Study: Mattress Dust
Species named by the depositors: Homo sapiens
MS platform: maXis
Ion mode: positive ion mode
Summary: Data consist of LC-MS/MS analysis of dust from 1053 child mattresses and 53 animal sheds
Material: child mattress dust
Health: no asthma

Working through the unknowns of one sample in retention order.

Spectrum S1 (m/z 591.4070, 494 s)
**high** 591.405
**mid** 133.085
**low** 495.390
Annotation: Tentative composition C31H59O10+. Another ion of the same compound would help confirm this.
Peaks:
591.405 C31H59O10+ precursor
495.390 C26H55O8+ loss of C5H4O2

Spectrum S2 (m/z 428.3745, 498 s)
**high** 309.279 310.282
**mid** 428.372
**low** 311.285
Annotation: [M]+ of C25H50NO4; a weak lead is CCCCCCCCC=CCCCCCCCC(=O)OCC[N+](C)(CCO)CCO or something close to it.
Candidates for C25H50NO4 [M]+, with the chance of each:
CCCCCCCCC=CCCCCCCCC(=O)OCC[N+](C)(CCO)CCO (59%)
none of these (41%)
Peaks:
428.372 C25H50NO4+ precursor
309.279 C20H37O2+ loss of C5H13NO2

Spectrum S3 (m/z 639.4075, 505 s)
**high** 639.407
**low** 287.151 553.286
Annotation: Composition C33H60NaO10+; not identified further. This scan alone may not settle the call.

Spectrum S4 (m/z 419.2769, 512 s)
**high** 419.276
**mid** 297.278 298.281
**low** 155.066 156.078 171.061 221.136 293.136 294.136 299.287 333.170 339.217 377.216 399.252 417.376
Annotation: Tentative composition C23H40NaO5+. Another ion of the same compound would help confirm this.
Peaks:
419.276 C23H40NaO5+ precursor
333.170 C17H26NaO5+ loss of C6H14
297.278 C19H37O2+ loss of C4H3NaO3
293.136 C14H22NaO5+ loss of C9H18
171.061 C6H12NaO4+
155.066 C6H12NaO3+

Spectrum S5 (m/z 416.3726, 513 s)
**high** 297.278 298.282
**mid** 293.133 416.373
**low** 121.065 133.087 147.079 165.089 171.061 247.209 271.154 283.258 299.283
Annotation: Tentative composition C24H50NO4+.
Candidates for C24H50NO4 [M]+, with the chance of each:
CCCCCCCCCCCCCCCCC(=O)OCC[N+](C)(CCO)CCO (in silico) (11%)
none of these (89%)
Peaks:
416.373 C24H50NO4+ precursor
297.278 C19H37O2+ loss of C5H13NO2

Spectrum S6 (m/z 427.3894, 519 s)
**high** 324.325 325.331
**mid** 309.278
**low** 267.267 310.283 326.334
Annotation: [M+H]+ of C25H50N2O3; a weak lead is carboxymethyl-dimethyl-[3-(octadecanoylamino)propyl]azanium, CCCCCCCCCCCCCCCCCC(=O)NCCC[N+](C)(C)CC(=O)[O-] or something close to it.
Candidates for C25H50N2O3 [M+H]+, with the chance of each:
carboxymethyl-dimethyl-[3-(octadecanoylamino)propyl]azanium, CCCCCCCCCCCCCCCCCC(=O)NCCC[N+](C)(C)CC(=O)[O-] (68%)
CC(C)CCCCCCCCCCCCCCC(=O)NCCC[N+](C)(C)CC(=O)[O-] (6%)
none of these (26%)
Peaks:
324.325 C21H42NO+ loss of C4H9NO2
309.278 C20H37O2+ loss of C5H14N2O

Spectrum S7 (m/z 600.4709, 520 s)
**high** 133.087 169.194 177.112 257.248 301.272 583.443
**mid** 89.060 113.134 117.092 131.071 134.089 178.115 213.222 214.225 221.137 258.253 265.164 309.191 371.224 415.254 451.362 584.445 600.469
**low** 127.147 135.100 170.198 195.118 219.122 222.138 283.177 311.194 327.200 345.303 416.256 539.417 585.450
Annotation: [M+NH4]+ of C30H62O10; a weak lead is Polidocanol, CCCCCCCCCCCCOCCOCCOCCOCCOCCOCCOCCOCCOCCO or something close to it. Class: Organooxygen compounds.
Candidates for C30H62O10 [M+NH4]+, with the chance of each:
Polidocanol, CCCCCCCCCCCCOCCOCCOCCOCCOCCOCCOCCOCCOCCO (58%)
none of these (42%)
Peaks:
600.469 C30H66NO10+ precursor
583.443 C30H63O10+ loss of NH3
539.417 C28H59O9+ loss of C2H7NO
451.362 C24H51O7+ loss of C6H15NO3
415.254 C18H39O10+ loss of C12H27N
371.224 C16H35O9+
327.200 C14H31O8+
309.191 C14H29O7+
301.272 C18H37O3+
283.177 C12H27O7+
265.164 C12H25O6+
257.248 C16H33O2+
221.137 C10H21O5+
213.222 C14H29O+
195.118 C15H15+
169.194 C12H25+
135.100 C6H15O3+
131.071 C6H11O3+
117.092 C6H13O2+
113.134 C8H17+
89.060 C4H9O2+

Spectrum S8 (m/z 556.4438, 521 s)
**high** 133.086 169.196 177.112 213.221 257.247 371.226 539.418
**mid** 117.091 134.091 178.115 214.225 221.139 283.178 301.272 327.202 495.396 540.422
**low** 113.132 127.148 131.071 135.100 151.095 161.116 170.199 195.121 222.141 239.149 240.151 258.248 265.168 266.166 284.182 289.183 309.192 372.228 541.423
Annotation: [M+NH4]+ of C28H58O9; a weak lead is Octaethylene glycol monododecyl ether, CCCCCCCCCCCCOCCOCCOCCOCCOCCOCCOCCOCCO or something close to it.
Candidates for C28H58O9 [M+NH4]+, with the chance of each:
Octaethylene glycol monododecyl ether, CCCCCCCCCCCCOCCOCCOCCOCCOCCOCCOCCOCCO (60%)
none of these (40%)
Peaks:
539.418 C28H59O9+ loss of NH3
371.226 C16H35O9+ loss of C12H27N
327.202 C14H31O8+
301.272 C18H37O3+
257.247 C16H33O2+
239.149 C10H23O6+
221.139 C10H21O5+
213.221 C14H29O+
169.196 C12H25+
135.100 C6H15O3+
117.091 C6H13O2+
113.132 C8H17+
